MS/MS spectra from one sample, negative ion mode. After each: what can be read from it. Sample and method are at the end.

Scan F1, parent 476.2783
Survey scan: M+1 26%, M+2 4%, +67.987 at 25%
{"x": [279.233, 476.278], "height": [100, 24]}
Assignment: Ion formula probably C23H43NO7P-. A better scan would help confirm this. Observed at 526 s. CE 40.

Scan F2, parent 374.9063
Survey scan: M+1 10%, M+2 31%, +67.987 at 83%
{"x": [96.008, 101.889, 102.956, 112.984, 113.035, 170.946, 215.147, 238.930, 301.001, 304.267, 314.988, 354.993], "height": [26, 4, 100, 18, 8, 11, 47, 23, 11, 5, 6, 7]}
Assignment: Probably not a sample metabolite as such: salt cluster ion, C5H5O10ClNa5-. A better scan would help confirm this. Observed at 525 s. CE 40.

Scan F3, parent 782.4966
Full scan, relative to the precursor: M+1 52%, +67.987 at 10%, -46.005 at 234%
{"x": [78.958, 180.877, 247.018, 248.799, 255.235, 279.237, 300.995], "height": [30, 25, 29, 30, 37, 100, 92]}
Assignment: Ion formula probably C42H73NO10P-. A better scan would help confirm this. Observed at 526 s. CE 40.

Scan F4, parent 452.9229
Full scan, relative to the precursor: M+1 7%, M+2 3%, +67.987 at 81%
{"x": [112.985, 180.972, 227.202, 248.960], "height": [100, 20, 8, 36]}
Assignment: Likely inorganic or metal-containing ion. Observed at 527 s. CE 40.

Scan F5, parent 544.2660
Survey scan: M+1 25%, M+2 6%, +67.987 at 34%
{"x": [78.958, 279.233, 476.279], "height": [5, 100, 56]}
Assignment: Composition C24H44NNaO9P-; not identified further. This ion alone may not settle the call. Observed at 526 s. CE 40.

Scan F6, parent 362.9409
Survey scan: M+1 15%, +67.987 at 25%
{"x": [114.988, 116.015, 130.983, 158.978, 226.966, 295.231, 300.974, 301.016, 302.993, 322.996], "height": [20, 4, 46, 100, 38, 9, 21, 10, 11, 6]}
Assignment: Likely inorganic or metal-containing ion. Observed at 525 s. CE 40.

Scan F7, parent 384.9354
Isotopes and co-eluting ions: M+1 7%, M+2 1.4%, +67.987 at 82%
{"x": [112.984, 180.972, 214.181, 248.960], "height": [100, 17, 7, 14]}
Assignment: Probably not a sample metabolite as such: salt cluster ion, C6O6F9Na2-. Observed at 527 s. CE 40.

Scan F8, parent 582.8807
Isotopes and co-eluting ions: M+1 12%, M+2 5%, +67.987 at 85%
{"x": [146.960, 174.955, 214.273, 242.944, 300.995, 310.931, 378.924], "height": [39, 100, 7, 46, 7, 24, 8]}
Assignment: Likely inorganic or metal-containing ion. Observed at 526 s. CE 40.

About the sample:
Species: Triticum aestivum
Instrument: Thermo Q Exactive HF-X Orbitrap
Preparation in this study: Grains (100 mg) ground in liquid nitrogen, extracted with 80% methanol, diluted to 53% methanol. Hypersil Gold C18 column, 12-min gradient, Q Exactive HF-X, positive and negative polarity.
Material: grain
Extract: 80% methanol
Strain: Zhoumai 22
Method: negative polarity, C18
Sample metadata: cultivar: ZM22
Study: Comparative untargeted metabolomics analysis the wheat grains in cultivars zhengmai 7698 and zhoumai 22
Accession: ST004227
